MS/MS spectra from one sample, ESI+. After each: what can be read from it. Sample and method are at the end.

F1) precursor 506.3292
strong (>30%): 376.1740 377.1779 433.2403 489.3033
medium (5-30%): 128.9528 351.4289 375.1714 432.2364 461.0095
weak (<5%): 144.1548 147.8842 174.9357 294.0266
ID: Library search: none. Ranked ion formulas (unconfirmed): C29H48NO4S+ 0.52; C23H49NNaO9+ 0.09. Neutral losses: NH3 to 489.3033. Retention time: 921 s.

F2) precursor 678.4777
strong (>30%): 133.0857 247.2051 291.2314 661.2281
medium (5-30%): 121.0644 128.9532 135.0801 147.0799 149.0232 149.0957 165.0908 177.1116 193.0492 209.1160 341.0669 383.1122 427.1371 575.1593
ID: Tentatively CCCCCCCCCc1ccc(OCCOCCOCCOCCOCCOCCOCCOCCOCCOCCO)cc1 or a related isomer (C35H64O11, [M+NH4]+). Class: Phenol ethers. Estimated probability 0.52. Retention time: 914 s.
Possible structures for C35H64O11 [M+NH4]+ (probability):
0.34 CCCCCCCCCc1ccc(OCCOCCOCCOCCOCCOCCOCCOCCOCCOCCO)cc1
0.06 CC(C)CC(C)CC(C)c1ccc(OCCOCCOCCOCCOCCOCCOCCOCCOCCOCCO)cc1
0.06 CCC(C)CCC(CC)c1ccc(OCCOCCOCCOCCOCCOCCOCCOCCOCCOCCO)cc1
0.04 CCCCCCC(C)(C)c1ccc(OCCOCCOCCOCCOCCOCCOCCOCCOCCOCCO)cc1
0.03 CC(C)CCCCCCc1ccc(OCCOCCOCCOCCOCCOCCOCCOCCOCCOCCO)cc1
0.47 not listed

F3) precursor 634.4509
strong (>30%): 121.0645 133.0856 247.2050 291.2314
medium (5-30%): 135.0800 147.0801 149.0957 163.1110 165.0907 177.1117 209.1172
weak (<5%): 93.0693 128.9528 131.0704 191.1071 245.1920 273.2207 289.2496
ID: [M+NH4]+ of C33H60O10; best candidate, uncertain: Nonoxynol-9, CCCCCCCCCc1ccc(OCCOCCOCCOCCOCCOCCOCCOCCOCCO)cc1. Class: Phenol ethers. Estimated probability 0.51. Retention time: 961 s.
Possible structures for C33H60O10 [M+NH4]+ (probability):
0.51 Nonoxynol-9, CCCCCCCCCc1ccc(OCCOCCOCCOCCOCCOCCOCCOCCOCCO)cc1
0.07 CCC(C)CCC(CC)c1ccc(OCCOCCOCCOCCOCCOCCOCCOCCOCCO)cc1
0.06 CCC(C)CC(C)(CC)c1ccc(OCCOCCOCCOCCOCCOCCOCCOCCOCCO)cc1
0.05 CCCCCCC(C)(C)c1ccc(OCCOCCOCCOCCOCCOCCOCCOCCOCCO)cc1
0.31 not listed

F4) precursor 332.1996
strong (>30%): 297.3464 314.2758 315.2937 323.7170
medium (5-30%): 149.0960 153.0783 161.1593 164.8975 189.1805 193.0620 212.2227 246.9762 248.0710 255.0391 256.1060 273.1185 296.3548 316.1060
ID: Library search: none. No confident formula. Small ions: 149.0960 C10H13O+. Retention time: 896 s.

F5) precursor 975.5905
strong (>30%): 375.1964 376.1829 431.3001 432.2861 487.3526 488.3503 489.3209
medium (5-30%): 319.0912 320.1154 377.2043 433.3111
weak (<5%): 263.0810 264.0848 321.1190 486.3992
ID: Tentative composition C58H87O8P2+. The selected precursor is its M+2 isotope peak. Estimated probability 0.76. Retention time: 945 s.

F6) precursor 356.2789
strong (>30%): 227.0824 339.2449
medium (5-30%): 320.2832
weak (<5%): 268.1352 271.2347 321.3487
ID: Ion formula C20H38NO4+; adduct and structure open. This scan alone may not settle the call. Some main peaks are unassigned, so the spectrum may be mixed. Retention time: 902 s.

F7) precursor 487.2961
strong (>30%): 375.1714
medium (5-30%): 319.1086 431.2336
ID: [M+H]+ of C29H43O4P; best candidate, uncertain: CC(C)(C)c1cc2c(c(C(C)(C)C)c1)OP(=O)(O)Oc1c(cc(C(C)(C)C)cc1C(C)(C)C)C2. Class: Organic phosphoric acids and derivatives. Estimated probability 0.54. Retention time: 925 s.
Possible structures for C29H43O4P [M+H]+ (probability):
0.54 CC(C)(C)c1cc2c(c(C(C)(C)C)c1)OP(=O)(O)Oc1c(cc(C(C)(C)C)cc1C(C)(C)C)C2
0.04 CC(C)(C)c1ccc2c(C(C)(C)C)c1Cc1c(C(C)(C)C)ccc(c1C(C)(C)C)OP(=O)(O)O2
0.04 COP1(=O)Oc2c(cc(C(C)(C)C)cc2C(C)(C)C)-c2cc(C(C)(C)C)cc(C(C)(C)C)c2O1
0.04 CC(C)(C)c1cc2c(c(C(C)(C)C)c1)Cc1c(cc(C(C)(C)C)cc1C(C)(C)C)OP(=O)(O)O2
0.34 not listed

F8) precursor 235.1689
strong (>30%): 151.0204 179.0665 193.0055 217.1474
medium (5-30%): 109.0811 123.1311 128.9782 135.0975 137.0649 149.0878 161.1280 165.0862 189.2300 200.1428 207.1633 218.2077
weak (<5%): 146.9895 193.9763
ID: Tentative composition C15H23O2+. This scan alone may not settle the call. Some main peaks are unassigned, so the spectrum may be mixed. Retention time: 919 s.

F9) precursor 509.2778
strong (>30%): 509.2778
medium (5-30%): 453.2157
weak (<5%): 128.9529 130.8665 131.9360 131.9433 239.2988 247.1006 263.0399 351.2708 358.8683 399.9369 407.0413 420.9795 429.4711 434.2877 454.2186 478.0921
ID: [M+Na]+ of C29H43O4P; best candidate, uncertain: CC(C)(C)c1cc2c(c(C(C)(C)C)c1)OP(=O)(O)Oc1c(cc(C(C)(C)C)cc1C(C)(C)C)C2. This ion alone may not settle the call. Estimated probability 0.56. Retention time: 878 s.

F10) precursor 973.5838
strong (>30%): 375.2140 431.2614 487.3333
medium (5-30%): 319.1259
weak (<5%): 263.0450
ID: Tentative composition C58H87O8P2+. This scan alone may not settle the call. Estimated probability 0.82. Retention time: 942 s.
Possible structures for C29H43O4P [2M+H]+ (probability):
0.30 CC(C)(C)c1cc2c(c(C(C)(C)C)c1)OP(=O)(O)Oc1c(cc(C(C)(C)C)cc1C(C)(C)C)C2
0.70 not listed

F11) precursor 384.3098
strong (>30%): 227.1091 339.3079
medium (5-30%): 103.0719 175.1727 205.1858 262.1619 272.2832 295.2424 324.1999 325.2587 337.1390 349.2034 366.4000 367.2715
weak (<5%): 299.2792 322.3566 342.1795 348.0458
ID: Tentative composition C22H42NO4+. Some main peaks are unassigned, so the spectrum may be mixed. Retention time: 892 s.

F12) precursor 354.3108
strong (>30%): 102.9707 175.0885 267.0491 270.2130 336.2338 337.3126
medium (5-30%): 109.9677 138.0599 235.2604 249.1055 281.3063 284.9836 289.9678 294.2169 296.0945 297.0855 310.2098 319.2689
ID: Likely siloxane background ion. This scan alone may not settle the call. Estimated probability 0.93. Retention time: 897 s.

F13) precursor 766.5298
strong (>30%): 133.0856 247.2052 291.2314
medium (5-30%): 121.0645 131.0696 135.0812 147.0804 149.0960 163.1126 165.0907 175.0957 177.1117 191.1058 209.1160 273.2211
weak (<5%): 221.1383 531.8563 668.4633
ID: Tentatively CCCCCCCCCc1ccc(OCCOCCOCCOCCOCCOCCOCCOCCOCCOCCOCCOCCO)cc1 or a related isomer (C39H72O13, [M+NH4]+). Class: Phenol ethers. Estimated probability 0.52. Retention time: 905 s.
Possible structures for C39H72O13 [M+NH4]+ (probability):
0.36 CCCCCCCCCc1ccc(OCCOCCOCCOCCOCCOCCOCCOCCOCCOCCOCCOCCO)cc1
0.04 CCC(C)CCC(CC)c1ccc(OCCOCCOCCOCCOCCOCCOCCOCCOCCOCCOCCOCCO)cc1
0.03 CCCCCCC(C)(C)c1ccc(OCCOCCOCCOCCOCCOCCOCCOCCOCCOCCOCCOCCO)cc1
0.57 not listed

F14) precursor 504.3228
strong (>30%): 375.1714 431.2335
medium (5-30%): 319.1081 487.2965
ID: Tentative composition C29H47NO4P+. Estimated probability 0.59. Retention time: 884 s.
Possible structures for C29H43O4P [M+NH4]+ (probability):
0.47 CC(C)(C)c1cc2c(c(C(C)(C)C)c1)OP(=O)(O)Oc1c(cc(C(C)(C)C)cc1C(C)(C)C)C2
0.53 not listed

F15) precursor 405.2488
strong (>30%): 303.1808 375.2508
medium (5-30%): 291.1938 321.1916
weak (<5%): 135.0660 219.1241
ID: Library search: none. Ranked ion formulas (unconfirmed): C21H33N4O4+ 0.40. Retention time: 966 s.

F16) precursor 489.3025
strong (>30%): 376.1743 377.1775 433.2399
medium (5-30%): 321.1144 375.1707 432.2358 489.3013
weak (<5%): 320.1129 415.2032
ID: Tentative composition C29H44O4P+. The selected precursor is its M+2 isotope peak. Retention time: 929 s.

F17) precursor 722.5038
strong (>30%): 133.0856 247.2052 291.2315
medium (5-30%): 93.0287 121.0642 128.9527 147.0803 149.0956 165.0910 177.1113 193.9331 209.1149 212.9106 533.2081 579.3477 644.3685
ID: Tentatively CCCCCCCCCc1ccc(OCCOCCOCCOCCOCCOCCOCCOCCOCCOCCOCCO)cc1 or a related isomer (C37H68O12, [M+NH4]+). Class: Phenol ethers. Estimated probability 0.52. Retention time: 877 s.
Possible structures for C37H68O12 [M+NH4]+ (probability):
0.39 CCCCCCCCCc1ccc(OCCOCCOCCOCCOCCOCCOCCOCCOCCOCCOCCO)cc1
0.05 CCCCCCC(C)(C)c1ccc(OCCOCCOCCOCCOCCOCCOCCOCCOCCOCCOCCO)cc1
0.05 CCC(C)CCC(CC)c1ccc(OCCOCCOCCOCCOCCOCCOCCOCCOCCOCCOCCO)cc1
0.04 CCCCCC(C)(CC)c1ccc(OCCOCCOCCOCCOCCOCCOCCOCCOCCOCCOCCO)cc1
0.47 not listed

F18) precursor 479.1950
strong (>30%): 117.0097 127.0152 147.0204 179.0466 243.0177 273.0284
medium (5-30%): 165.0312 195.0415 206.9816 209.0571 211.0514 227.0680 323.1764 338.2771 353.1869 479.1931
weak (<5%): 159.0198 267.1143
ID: Ion C21H37O8P2+, likely [M+H]+ of C21H36O8P2; structure open. Estimated probability 0.81. Retention time: 958 s.
Possible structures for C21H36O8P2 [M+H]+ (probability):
0.13 COP(=O)(OC)OCC1(CO)COP(Oc2ccc(C(C)(C)C)cc2C(C)(C)C)OC1 (in silico)
0.87 not listed

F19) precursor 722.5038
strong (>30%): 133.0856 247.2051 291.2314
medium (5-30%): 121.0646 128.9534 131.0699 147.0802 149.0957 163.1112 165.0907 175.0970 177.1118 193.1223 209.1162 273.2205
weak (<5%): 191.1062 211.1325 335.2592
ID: Tentatively CCCCCCCCCc1ccc(OCCOCCOCCOCCOCCOCCOCCOCCOCCOCCOCCO)cc1 or a related isomer (C37H68O12, [M+NH4]+). Class: Phenol ethers. Estimated probability 0.53. Retention time: 936 s.
Possible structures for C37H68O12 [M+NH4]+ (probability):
0.39 CCCCCCCCCc1ccc(OCCOCCOCCOCCOCCOCCOCCOCCOCCOCCOCCO)cc1
0.05 CCCCCCC(C)(C)c1ccc(OCCOCCOCCOCCOCCOCCOCCOCCOCCOCCOCCO)cc1
0.05 CCC(C)CCC(CC)c1ccc(OCCOCCOCCOCCOCCOCCOCCOCCOCCOCCOCCO)cc1
0.04 CCCCCC(C)(CC)c1ccc(OCCOCCOCCOCCOCCOCCOCCOCCOCCOCCOCCO)cc1
0.47 not listed

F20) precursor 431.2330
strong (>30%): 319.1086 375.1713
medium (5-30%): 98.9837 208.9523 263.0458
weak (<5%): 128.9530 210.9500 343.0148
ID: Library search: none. Ranked ion formulas (unconfirmed): C25H36O4P+ 0.28. Neutral losses: C4H8 to 375.1713. Retention time: 912 s.

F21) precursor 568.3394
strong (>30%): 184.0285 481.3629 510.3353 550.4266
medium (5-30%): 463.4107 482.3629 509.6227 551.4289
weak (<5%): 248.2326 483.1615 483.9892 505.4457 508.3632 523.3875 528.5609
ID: Tentative composition C30H51NO7P+. This scan alone may not settle the call. Some main peaks are unassigned, so the spectrum may be mixed. Retention time: 923 s.

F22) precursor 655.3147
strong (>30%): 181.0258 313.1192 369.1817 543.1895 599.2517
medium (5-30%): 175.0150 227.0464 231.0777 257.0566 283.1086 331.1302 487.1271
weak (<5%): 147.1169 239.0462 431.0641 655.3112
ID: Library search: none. Ranked ion formulas (unconfirmed): C40H44N2NaO5+ 0.19. Neutral losses: C4H8 to 599.2517. Retention time: 938 s.

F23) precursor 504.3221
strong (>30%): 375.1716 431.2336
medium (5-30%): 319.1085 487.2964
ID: Tentative composition C29H47NO4P+. Estimated probability 0.59. Retention time: 948 s.
Possible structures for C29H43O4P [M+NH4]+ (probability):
0.47 CC(C)(C)c1cc2c(c(C(C)(C)C)c1)OP(=O)(O)Oc1c(cc(C(C)(C)C)cc1C(C)(C)C)C2
0.53 not listed

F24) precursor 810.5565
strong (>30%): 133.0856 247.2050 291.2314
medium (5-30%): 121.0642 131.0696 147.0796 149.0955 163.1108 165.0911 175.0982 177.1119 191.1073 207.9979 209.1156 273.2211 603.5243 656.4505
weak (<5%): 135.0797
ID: Tentatively CCCCCCCCCc1ccc(OCCOCCOCCOCCOCCOCCOCCOCCOCCOCCOCCOCCOCCO)cc1 or a related isomer (C41H76O14, [M+NH4]+). Class: Phenol ethers. Estimated probability 0.52. Retention time: 894 s.
Possible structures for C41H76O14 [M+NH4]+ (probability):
0.38 CCCCCCCCCc1ccc(OCCOCCOCCOCCOCCOCCOCCOCCOCCOCCOCCOCCOCCO)cc1
0.06 CCC(C)CCC(CC)c1ccc(OCCOCCOCCOCCOCCOCCOCCOCCOCCOCCOCCOCCOCCO)cc1
0.05 CCCCCCC(C)(C)c1ccc(OCCOCCOCCOCCOCCOCCOCCOCCOCCOCCOCCOCCOCCO)cc1
0.04 CCCCCC(C)(CC)c1ccc(OCCOCCOCCOCCOCCOCCOCCOCCOCCOCCOCCOCCOCCO)cc1
0.47 not listed

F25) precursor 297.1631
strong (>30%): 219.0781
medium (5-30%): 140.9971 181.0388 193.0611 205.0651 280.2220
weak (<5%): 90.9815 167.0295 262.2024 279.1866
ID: Ion formula C23H21+; adduct and structure open. This scan alone may not settle the call. Some main peaks are unassigned, so the spectrum may be mixed. Retention time: 884 s.

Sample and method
Sample origin: Homo sapiens
Instrument: LTQ Orbitrap Velos
Method: lipidomics, positive mode
Material: Calu-3 2B4 cells
Treatment: MERS-CoV delta35 mutant infection
Time: 3 hours
Title: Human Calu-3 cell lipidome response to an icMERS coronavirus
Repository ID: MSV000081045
